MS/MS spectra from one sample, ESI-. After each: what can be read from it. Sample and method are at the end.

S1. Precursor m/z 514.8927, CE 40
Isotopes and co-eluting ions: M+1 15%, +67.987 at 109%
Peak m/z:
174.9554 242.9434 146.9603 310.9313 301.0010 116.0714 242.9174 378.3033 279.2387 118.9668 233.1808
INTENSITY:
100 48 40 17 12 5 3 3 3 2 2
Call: Reads as inorganic or metal-containing ion. This scan alone may not settle the call. It comes off at 9.6 min.

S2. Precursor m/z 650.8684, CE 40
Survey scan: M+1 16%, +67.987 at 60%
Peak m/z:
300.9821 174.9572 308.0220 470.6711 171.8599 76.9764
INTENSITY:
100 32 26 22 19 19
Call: Reads as inorganic or metal-containing ion. It comes off at 9.6 min.

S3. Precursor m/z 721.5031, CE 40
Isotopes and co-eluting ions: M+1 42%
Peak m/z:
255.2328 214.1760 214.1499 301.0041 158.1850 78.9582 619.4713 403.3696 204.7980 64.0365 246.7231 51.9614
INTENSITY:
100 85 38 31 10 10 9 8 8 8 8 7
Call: Ion formula C38H74O10P-; adduct and structure open. It comes off at 9.6 min.

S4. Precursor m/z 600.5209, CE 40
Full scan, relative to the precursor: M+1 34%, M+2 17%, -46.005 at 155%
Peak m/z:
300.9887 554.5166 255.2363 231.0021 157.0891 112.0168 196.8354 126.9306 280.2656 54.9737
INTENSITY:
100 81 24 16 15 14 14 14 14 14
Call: Ion formula probably C35H70NO6-. Some main peaks are unassigned, so the spectrum may be mixed. It comes off at 9.6 min.

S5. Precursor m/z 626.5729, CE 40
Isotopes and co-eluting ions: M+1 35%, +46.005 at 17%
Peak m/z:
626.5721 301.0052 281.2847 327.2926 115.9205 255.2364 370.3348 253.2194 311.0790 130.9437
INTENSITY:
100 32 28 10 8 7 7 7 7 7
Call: Ion formula C38H76NO5-; adduct and structure open. It comes off at 9.6 min.

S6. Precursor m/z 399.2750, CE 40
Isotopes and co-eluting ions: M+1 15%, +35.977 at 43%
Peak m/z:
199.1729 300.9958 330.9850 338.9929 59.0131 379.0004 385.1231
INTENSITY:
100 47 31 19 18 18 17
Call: Ion formula probably C22H39O6-. This scan alone may not settle the call. It comes off at 9.6 min.

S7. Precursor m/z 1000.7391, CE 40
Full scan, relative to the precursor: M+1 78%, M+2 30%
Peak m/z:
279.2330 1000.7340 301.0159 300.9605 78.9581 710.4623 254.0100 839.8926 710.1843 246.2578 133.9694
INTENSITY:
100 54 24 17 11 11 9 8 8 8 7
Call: Ion formula probably C59H103NO9P-. This scan alone may not settle the call. It comes off at 9.6 min.

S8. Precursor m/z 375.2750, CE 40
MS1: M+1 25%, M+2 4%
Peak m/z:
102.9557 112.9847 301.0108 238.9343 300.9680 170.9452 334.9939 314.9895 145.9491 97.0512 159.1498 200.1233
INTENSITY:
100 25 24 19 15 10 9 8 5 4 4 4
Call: Ion formula probably C20H39O6-. This scan alone may not settle the call. Some main peaks are unassigned, so the spectrum may be mixed. It comes off at 9.6 min.

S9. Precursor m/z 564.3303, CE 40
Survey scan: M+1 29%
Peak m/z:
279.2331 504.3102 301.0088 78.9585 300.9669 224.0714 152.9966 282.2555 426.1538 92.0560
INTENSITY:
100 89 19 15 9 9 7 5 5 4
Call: Ion formula C27H51NO9P-; adduct and structure open. This scan alone may not settle the call. It comes off at 9.7 min.

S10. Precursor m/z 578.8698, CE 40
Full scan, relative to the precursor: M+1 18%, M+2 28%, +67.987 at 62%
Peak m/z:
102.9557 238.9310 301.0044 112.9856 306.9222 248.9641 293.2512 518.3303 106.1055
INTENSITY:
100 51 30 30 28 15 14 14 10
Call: Reads as inorganic or metal-containing ion. It comes off at 9.7 min.

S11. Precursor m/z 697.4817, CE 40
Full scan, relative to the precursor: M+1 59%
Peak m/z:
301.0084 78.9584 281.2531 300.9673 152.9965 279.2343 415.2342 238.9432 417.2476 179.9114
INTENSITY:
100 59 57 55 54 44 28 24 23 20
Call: Ion formula C39H70O8P-; adduct and structure open. It comes off at 9.7 min.

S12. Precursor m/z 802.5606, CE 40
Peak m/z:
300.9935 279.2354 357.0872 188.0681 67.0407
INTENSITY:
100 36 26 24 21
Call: Ion formula C43H81NO10P-; adduct and structure open. The spectrum may be mixed. It comes off at 9.7 min.

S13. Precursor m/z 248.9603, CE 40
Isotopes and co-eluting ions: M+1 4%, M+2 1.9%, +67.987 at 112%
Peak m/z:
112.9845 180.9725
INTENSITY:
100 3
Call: Ion formula C10H2O6P-; adduct and structure open. May be an in-source fragment. Some main peaks are unassigned, so the spectrum may be mixed. It comes off at 9.7 min.

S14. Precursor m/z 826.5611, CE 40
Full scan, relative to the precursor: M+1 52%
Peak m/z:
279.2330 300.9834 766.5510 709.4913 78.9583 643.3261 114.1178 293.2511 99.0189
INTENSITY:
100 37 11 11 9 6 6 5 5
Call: Ion formula probably C45H81NO10P-. It comes off at 9.7 min.

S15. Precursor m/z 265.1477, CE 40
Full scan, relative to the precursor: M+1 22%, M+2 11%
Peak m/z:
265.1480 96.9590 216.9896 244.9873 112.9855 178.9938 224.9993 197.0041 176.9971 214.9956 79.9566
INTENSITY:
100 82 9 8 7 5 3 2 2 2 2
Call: Tentative formulas, best first: C12H25O4S- 0.51. If right, neutral C12H26O4S, [M-H]-. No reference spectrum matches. It comes off at 9.7 min.

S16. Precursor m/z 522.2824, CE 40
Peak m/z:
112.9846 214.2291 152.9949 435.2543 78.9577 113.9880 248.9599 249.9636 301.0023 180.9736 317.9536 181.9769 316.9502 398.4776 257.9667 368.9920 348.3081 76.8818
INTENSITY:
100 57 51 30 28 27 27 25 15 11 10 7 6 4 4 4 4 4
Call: Ion formula C24H45NO9P-; adduct and structure open. The spectrum may be mixed. It comes off at 9.7 min.

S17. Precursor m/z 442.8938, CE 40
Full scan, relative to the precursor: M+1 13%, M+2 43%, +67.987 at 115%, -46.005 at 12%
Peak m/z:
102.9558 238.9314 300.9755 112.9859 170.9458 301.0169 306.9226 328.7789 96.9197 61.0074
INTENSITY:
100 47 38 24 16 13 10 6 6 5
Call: Reads as inorganic or metal-containing ion. It comes off at 9.7 min.

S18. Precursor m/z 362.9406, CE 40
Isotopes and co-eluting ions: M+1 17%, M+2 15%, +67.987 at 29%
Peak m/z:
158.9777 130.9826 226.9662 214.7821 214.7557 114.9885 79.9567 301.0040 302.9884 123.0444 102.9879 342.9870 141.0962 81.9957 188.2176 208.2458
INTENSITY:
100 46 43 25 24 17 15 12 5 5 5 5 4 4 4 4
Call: Reads as inorganic or metal-containing ion. It comes off at 9.7 min.

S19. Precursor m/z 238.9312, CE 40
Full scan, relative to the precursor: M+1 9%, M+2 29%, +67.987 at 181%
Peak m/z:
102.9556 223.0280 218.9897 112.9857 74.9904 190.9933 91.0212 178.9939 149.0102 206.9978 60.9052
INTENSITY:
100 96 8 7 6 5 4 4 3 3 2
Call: Probably not a sample metabolite as such: salt cluster ion, C3H3O6ClNa3-. It comes off at 9.7 min.

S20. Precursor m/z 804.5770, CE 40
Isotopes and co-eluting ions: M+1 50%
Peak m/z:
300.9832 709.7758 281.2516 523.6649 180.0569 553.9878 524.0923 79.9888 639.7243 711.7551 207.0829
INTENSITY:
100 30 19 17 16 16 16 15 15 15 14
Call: Ion formula C43H83NO10P-; adduct and structure open. Some main peaks are unassigned, so the spectrum may be mixed. It comes off at 9.7 min.

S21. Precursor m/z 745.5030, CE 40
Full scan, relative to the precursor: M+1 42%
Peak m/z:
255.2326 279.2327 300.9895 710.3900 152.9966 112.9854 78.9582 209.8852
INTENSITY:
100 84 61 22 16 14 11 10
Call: Ion formula C40H74O10P-; adduct and structure open. It comes off at 9.7 min.

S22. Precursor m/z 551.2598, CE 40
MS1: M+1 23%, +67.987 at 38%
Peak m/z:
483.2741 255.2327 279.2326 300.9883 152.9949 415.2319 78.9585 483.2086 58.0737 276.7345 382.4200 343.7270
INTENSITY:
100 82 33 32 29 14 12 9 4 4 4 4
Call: Ion formula probably C23H45NaO11P-. Another ion of the same compound would help confirm this. It comes off at 9.7 min.

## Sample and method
Organism: Triticum aestivum
Acquired on: Thermo Q Exactive HF-X Orbitrap
Method: negative polarity, C18
Material: grain
Strain: Zhoumai 22
Extract: 80% methanol
Sample: cultivar: ZM22; sample source: wheat grains
Study: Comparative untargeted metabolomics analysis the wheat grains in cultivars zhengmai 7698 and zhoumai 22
